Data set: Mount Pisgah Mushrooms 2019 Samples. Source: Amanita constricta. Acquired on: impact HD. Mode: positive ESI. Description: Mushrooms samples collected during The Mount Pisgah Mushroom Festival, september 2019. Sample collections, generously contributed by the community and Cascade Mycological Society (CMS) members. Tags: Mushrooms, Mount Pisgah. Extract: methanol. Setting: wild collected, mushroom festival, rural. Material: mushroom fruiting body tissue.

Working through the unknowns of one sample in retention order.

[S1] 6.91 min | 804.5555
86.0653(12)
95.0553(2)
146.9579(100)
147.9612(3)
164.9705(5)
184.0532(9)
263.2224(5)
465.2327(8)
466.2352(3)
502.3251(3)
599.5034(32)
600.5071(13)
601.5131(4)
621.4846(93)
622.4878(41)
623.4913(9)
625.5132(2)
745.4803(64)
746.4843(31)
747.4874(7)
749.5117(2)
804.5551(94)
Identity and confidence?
Ion formula probably C44H80NNaO8P+. A better scan would help confirm this.
Fragment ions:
804.5551 C44H80NNaO8P+ (precursor)
745.4803 C41H71NaO8P+ loss of C3H9N
263.2224 C14H31O4+
164.9705 C5H3NaO3P+

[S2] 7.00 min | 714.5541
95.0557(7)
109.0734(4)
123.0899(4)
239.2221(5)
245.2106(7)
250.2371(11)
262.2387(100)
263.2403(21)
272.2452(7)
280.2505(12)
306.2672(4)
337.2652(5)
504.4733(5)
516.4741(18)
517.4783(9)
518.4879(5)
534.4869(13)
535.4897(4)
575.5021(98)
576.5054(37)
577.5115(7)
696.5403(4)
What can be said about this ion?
A weak lead: HexCer 34:2;O3, C40H75NO9, [M+H]+.
Fragment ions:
696.5403 C40H74NO8+ loss of H2O
575.5021 C37H67O4+
534.4869 C34H64NO3+
262.2387 C14H32NO3+
245.2106 C14H29O3+

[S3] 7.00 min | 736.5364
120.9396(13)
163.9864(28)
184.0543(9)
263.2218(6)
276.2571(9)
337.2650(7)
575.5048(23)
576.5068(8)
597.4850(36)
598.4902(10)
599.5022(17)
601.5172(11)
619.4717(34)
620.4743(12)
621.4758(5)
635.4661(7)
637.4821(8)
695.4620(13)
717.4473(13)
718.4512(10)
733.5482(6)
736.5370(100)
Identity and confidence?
A weak lead: HexCer 34:2;O3, C40H75NO9, [M+Na]+. Another ion of the same compound would help confirm this.
Fragment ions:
736.5370 C40H75NNaO9+ (precursor)
575.5048 C37H67O4+
263.2218 C14H31O4+

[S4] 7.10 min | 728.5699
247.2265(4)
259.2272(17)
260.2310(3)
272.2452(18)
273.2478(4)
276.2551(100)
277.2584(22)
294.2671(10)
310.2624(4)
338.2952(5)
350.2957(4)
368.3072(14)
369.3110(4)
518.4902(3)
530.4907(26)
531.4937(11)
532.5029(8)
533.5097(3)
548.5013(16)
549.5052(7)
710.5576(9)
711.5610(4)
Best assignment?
Ion formula probably C41H78NO9+. A better scan would help confirm this.

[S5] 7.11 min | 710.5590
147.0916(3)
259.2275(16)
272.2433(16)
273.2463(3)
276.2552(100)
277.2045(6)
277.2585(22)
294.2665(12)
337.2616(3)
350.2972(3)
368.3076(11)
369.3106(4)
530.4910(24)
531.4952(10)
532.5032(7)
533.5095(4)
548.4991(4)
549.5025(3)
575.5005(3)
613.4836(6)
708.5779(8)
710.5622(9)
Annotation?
Ion formula probably C41H76NO8+. A better scan would help confirm this.

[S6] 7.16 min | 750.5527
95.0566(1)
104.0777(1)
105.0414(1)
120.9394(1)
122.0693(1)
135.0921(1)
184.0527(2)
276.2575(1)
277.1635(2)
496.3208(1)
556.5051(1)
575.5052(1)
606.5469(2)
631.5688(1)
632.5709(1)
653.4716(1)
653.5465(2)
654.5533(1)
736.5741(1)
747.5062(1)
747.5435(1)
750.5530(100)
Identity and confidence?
Ion formula probably C43H76NO9+. A better scan would help confirm this.

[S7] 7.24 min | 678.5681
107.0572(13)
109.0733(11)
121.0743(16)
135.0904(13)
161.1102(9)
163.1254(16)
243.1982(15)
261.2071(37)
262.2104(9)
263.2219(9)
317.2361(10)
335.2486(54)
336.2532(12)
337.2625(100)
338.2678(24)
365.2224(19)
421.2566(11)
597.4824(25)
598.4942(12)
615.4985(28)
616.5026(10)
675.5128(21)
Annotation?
No confident formula. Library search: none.

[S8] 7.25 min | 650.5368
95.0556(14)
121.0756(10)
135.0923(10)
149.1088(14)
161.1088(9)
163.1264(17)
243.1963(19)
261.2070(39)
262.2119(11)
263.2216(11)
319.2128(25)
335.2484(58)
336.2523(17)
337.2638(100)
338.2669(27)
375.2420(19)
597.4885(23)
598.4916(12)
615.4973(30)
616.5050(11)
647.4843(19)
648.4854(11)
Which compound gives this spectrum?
Precursor loses H2O + NH3 to 615.4973. By mass alone: 121.0756 C7H9N2+. No confident formula. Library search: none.

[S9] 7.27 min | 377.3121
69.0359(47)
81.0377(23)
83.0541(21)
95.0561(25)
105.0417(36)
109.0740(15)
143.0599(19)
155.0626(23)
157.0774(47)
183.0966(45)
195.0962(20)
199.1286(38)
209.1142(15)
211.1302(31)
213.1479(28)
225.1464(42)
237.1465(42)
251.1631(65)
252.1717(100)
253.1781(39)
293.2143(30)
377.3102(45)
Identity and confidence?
By mass alone: 143.0599 C9H7N2+. No confident formula. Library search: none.

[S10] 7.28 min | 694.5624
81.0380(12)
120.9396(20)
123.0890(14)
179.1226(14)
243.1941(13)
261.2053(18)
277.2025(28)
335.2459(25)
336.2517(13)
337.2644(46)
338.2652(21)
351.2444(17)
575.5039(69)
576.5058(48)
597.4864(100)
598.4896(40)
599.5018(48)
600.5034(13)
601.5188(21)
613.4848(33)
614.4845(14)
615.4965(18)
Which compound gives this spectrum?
No confident formula. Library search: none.

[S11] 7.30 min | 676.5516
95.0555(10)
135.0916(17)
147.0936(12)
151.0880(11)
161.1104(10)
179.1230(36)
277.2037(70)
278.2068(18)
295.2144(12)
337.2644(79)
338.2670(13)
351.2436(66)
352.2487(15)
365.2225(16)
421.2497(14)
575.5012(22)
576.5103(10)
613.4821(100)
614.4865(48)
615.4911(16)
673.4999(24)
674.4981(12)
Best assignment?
By mass alone: 135.0916 C8H11N2+. No confident formula. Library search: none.

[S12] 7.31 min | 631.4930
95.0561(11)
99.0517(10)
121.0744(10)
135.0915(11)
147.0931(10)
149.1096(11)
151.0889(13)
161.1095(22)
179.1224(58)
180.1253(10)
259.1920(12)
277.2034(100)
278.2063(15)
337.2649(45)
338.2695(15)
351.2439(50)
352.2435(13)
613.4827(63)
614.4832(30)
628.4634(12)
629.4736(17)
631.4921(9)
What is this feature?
Precursor loses H2O to 613.4827. By mass alone: 135.0915 C8H11N2+. No confident formula. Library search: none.

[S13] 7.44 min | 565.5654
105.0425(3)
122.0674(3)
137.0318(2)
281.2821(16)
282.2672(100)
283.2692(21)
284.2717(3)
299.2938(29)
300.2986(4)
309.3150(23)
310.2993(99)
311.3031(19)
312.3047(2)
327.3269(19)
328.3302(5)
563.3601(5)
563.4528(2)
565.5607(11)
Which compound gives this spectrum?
Formula candidates: C36H73N2O2+, score 0.12. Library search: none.

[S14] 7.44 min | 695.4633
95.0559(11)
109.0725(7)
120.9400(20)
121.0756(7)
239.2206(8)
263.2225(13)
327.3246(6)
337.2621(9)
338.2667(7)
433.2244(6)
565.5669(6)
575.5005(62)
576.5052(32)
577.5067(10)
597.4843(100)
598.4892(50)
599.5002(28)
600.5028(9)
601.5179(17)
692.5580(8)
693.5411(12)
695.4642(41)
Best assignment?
Likely the lipid PA 34:2 (C37H69O8P, [M+Na]+). A better scan would help confirm this.
Fragment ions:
695.4642 C37H69NaO8P+ (precursor)
599.5002 C37H68NaO4+ loss of HO4P
597.4843 C37H66NaO4+ loss of H3PO4
575.5005 C35H68NaO4+
327.3246 C21H43O2+
263.2225 C14H31O4+

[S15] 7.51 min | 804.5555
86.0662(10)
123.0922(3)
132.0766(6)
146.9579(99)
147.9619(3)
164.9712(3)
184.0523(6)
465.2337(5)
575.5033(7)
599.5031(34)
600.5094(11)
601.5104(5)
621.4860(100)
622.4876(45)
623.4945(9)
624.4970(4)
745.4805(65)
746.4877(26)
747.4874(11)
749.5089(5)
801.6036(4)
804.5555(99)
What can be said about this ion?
A weak lead: PC 36:4, C44H80NO8P, [M+Na]+. A better scan would help confirm this.
Fragment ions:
804.5555 C44H80NNaO8P+ (precursor)
746.4877 C41H72NaO8P+•
745.4805 C41H71NaO8P+ loss of C3H9N
